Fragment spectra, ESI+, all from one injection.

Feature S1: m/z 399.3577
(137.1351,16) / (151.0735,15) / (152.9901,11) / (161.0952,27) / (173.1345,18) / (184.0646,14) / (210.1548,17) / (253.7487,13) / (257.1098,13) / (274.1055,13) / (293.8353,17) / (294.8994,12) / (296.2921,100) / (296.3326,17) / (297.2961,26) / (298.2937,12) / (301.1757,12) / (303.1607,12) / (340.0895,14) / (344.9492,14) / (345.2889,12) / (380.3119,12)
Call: Ion formula probably C23H47N2O3+. Much of the strong signal is not assigned to this ion. RT 404 s.

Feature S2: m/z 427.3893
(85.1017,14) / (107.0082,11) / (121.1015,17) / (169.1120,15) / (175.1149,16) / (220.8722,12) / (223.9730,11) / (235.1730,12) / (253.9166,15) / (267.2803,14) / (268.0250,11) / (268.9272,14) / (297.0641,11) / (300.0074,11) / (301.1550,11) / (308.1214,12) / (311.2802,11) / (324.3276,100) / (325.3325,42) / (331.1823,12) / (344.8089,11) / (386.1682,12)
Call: Ion formula probably C25H51N2O3+. Much of the strong signal is not assigned to this ion. RT 405 s.

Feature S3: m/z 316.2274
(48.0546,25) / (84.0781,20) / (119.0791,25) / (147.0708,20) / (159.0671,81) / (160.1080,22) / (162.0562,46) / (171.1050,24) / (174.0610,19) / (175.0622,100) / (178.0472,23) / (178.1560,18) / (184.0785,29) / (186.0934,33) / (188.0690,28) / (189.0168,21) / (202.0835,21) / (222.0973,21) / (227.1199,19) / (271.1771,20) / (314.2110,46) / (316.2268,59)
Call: Composition C20H30NO2+; not identified further. Much of the strong signal is not assigned to this ion. RT 432 s.

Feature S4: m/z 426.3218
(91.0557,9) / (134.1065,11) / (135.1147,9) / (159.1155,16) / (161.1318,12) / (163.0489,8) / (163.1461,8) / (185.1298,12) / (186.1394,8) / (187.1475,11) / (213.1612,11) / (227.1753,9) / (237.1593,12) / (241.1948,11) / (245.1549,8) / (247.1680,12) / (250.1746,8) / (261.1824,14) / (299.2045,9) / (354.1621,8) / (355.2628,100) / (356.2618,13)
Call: Tentatively cholic acid, CC(CCC(=O)O)C1CCC2C3C(O)CC4CC(O)CCC4(C)C3CC(O)C12C or a related isomer (C24H40O5, [M+NH4]+). Class: Steroids and steroid derivatives. A better scan would help confirm this. Confidence 0.66. RT 333 s.
Annotated peaks: 159.1155 = C12H15+; 161.1318 = C12H17+; 187.1475 = C14H19+; 355.2628 = C24H35O2+ loss of H9NO3
Ranked candidates for C24H40O5 [M+NH4]+: Muricholic acid, CC(CCC(=O)O)C1CCC2C3C(O)C(O)C4CC(O)CCC4(C)C3CCC12C, p=0.17; avicholic acid, CC(CCC(=O)O)C1C(O)CC2C3C(O)CC4CC(O)CCC4(C)C3CCC21C, p=0.06; cholic acid, CC(CCC(=O)O)C1CCC2C3C(O)CC4CC(O)CCC4(C)C3CC(O)C12C, p=0.06; 1,3,12-Trihydroxycholan-24-oic acid, CC(CCC(=O)O)C1CCC2C3CCC4CC(O)CC(O)C4(C)C3CC(O)C12C, p=0.04; CC(CCC(=O)O)C1CC(O)C2C3CCC4CC(O)CCC4(C)C3C(O)CC12C, p=0.04; not listed, p=0.63

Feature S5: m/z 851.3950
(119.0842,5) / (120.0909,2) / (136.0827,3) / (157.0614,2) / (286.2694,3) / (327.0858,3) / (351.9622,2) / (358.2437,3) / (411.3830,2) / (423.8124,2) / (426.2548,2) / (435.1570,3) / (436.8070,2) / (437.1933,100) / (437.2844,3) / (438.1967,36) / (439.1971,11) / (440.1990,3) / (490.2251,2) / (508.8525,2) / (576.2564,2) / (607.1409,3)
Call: Ion formula probably C48H60NaO12+. A better scan would help confirm this. Confidence 0.77. RT 370 s.
Annotated peaks: 119.0842 = C9H11+

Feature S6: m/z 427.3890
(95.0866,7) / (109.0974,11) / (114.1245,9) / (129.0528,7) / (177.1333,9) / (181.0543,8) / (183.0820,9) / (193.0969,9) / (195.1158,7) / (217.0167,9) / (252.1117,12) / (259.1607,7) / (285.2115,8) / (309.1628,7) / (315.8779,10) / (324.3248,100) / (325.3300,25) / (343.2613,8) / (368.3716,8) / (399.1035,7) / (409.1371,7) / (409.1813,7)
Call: Ion C25H51N2O3+, likely [M+H]+ of C25H50N2O3; structure open. Confidence 0.74. RT 442 s.
Annotated peaks: 95.0866 = C7H11+; 324.3248 = C21H42NO+
Ranked candidates for C25H50N2O3 [M+H]+: carboxymethyl-dimethyl-[3-(octadecanoylamino)propyl]azanium, CCCCCCCCCCCCCCCCCC(=O)NCCC[N+](C)(C)CC(=O)[O-], p=0.45; CC(C)CCCCCCCCCCCCCCC(=O)NCCC[N+](C)(C)CC(=O)[O-], p=0.10; not listed, p=0.45

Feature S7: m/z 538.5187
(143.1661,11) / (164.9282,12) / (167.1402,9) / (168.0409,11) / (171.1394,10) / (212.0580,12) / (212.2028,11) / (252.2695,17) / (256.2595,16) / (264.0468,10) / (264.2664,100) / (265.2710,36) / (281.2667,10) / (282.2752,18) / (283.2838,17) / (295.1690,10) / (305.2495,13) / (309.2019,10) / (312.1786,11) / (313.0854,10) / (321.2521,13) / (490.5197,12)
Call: Ion C34H68NO3+, likely [M+H]+ of C34H67NO3; structure open. Much of the strong signal is not assigned to this ion. RT 475 s.

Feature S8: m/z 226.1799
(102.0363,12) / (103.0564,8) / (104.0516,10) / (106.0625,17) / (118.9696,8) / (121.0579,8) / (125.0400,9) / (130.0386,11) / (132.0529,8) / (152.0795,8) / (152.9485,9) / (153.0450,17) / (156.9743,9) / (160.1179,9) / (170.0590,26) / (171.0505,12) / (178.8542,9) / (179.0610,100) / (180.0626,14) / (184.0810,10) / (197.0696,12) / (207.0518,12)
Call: Ion formula probably C13H24NO2+. Much of the strong signal is not assigned to this ion. RT 296 s.

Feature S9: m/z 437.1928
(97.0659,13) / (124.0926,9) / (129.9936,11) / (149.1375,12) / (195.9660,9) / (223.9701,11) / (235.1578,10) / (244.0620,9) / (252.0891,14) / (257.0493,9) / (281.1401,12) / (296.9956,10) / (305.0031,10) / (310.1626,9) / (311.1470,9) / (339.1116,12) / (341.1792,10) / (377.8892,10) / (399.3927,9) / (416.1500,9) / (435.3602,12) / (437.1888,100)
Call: Ion formula probably C24H30NaO6+. A better scan would help confirm this. RT 369 s.

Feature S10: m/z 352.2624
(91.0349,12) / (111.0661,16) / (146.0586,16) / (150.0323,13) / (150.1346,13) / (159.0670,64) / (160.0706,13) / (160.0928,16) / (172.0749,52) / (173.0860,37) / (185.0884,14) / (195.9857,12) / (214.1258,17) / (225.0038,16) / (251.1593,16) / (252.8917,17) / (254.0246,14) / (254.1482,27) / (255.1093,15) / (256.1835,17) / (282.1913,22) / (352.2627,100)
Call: Ion formula probably C24H34NO+. A better scan would help confirm this. Much of the strong signal is not assigned to this ion. RT 453 s.

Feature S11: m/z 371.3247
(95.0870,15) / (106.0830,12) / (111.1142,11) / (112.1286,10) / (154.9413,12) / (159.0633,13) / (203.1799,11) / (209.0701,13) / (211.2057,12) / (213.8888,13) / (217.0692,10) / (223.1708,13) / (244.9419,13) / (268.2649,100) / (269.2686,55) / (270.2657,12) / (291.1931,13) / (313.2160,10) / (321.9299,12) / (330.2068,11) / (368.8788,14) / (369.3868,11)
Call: Composition C21H43N2O3+; not identified further. A better scan would help confirm this. Much of the strong signal is not assigned to this ion. RT 365 s.

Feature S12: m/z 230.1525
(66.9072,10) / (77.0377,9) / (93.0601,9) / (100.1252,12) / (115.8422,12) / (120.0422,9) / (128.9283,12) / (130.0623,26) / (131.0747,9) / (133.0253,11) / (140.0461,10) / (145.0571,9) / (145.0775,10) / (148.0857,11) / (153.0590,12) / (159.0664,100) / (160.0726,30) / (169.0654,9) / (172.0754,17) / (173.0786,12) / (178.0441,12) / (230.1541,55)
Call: Ion formula probably C15H20NO+. RT 299 s.

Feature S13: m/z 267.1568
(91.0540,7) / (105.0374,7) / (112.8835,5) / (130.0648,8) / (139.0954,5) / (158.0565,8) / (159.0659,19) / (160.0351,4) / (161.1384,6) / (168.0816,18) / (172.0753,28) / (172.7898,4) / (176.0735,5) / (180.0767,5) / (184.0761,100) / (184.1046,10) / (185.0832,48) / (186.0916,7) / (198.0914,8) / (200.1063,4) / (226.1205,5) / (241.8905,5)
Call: Low-mass fragments fit 161.1384 C6H17N4O+, 130.0648 C9H8N+, 91.0540 C7H7+. RT 377 s.

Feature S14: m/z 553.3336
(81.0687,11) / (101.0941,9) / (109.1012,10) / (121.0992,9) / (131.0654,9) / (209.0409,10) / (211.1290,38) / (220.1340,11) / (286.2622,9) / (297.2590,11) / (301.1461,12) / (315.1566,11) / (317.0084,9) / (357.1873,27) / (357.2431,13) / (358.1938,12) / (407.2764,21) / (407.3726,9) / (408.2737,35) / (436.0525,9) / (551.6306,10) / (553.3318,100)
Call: Composition C28H50NaO9+; not identified further. A better scan would help confirm this. RT 477 s.

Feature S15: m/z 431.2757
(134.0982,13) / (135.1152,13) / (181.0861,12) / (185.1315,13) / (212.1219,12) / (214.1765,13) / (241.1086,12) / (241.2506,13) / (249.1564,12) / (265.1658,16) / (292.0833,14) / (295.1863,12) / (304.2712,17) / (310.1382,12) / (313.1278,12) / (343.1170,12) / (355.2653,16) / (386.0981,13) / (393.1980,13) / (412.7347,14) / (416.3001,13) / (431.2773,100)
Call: Ion formula probably C24H40NaO5+. This ion alone may not settle the call. RT 332 s.

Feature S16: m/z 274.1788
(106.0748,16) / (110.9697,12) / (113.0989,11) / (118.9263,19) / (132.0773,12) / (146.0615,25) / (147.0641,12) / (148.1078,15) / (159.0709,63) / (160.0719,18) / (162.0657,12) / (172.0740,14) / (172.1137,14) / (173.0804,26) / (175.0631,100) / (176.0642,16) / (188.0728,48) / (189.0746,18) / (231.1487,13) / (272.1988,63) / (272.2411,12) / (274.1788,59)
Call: Ion C17H24NO2+, likely [M+H]+ of C17H23NO2; structure open. Much of the strong signal is not assigned to this ion. RT 394 s.

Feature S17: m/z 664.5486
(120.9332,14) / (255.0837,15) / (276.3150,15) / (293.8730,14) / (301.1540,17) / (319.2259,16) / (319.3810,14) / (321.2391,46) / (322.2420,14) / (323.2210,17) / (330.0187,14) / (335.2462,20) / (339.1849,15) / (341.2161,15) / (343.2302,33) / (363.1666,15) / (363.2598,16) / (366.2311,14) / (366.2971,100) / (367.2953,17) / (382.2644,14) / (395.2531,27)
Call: Ion formula probably C40H74NO6+. RT 467 s.

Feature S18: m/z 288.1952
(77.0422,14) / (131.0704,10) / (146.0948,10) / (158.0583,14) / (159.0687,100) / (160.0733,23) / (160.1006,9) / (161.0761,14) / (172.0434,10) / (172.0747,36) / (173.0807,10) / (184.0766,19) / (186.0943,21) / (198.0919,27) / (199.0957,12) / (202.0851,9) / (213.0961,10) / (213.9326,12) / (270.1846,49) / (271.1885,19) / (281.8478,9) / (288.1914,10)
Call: Composition C18H26NO2+; not identified further. Much of the strong signal is not assigned to this ion. RT 317 s.

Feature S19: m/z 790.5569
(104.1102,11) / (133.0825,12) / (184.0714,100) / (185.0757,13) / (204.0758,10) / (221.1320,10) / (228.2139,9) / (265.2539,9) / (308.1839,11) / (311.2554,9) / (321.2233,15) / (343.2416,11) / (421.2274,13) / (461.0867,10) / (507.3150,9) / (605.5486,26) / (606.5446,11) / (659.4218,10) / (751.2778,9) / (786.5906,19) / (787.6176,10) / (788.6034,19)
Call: Ion formula probably C42H81NO10P+. Class: Glycerophospholipids. Confidence 0.81. RT 478 s.
Annotated peaks: 184.0714 = C9H12O4+•; 221.1320 = C17H17+; 265.2539 = C18H33O+; 308.1839 = C17H26NO4+; 311.2554 = C19H35O3+; 321.2233 = C23H29O+; 605.5486 = C39H73O4+; 606.5446 = C38H72NO4+

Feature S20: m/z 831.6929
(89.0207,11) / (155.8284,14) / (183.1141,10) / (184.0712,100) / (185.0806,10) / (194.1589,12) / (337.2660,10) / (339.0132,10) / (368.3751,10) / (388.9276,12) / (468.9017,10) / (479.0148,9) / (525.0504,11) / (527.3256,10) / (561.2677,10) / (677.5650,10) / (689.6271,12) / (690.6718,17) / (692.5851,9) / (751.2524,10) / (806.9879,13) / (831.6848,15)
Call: Ion formula probably C47H96N2O7P+. RT 454 s.

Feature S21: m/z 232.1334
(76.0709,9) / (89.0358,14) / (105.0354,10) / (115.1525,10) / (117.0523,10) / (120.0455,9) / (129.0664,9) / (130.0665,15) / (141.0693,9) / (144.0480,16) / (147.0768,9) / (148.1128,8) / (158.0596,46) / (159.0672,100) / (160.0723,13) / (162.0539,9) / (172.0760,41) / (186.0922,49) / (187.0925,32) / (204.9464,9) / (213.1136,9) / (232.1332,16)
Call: Tentatively 1-hydroxy-2-pentylquinolin-4-one, CCCCCc1cc(=O)c2ccccc2n1O (C14H17NO2, [M+H]+). Class: Quinolines and derivatives. Confidence 0.52. RT 282 s.
Annotated peaks: 120.0455 = C7H6NO+; 141.0693 = C11H9+ loss of C3H9NO2; 148.1128 = C10H14N+ loss of C4H4O2; 158.0596 = C10H8NO+ loss of C4H10O; 159.0672 = C10H9NO+•; 162.0539 = C9H8NO2+ loss of C5H10; 172.0760 = C11H10NO+ loss of C3H8O; 186.0922 = C12H12NO+ loss of C2H6O; 232.1332 = C14H18NO2+ precursor
Ranked candidates for C14H17NO2 [M+H]+: 1-hydroxy-2-pentylquinolin-4-one, CCCCCc1cc(=O)c2ccccc2n1O, p=0.52; not listed, p=0.48

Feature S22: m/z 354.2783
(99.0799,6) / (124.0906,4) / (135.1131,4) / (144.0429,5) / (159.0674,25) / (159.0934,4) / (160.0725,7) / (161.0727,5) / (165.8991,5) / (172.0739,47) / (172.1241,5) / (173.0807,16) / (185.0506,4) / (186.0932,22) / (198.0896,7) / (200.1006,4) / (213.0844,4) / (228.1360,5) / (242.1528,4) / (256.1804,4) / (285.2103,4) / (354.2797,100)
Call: Ion formula probably C24H36NO+. RT 481 s.

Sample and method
Source: Pseudomonas aeruginosa
Acquired on: maXis
Strain: PACF09
Treatment: bicarbonate
Project: Bicarbonate and Pseudomonas 3D
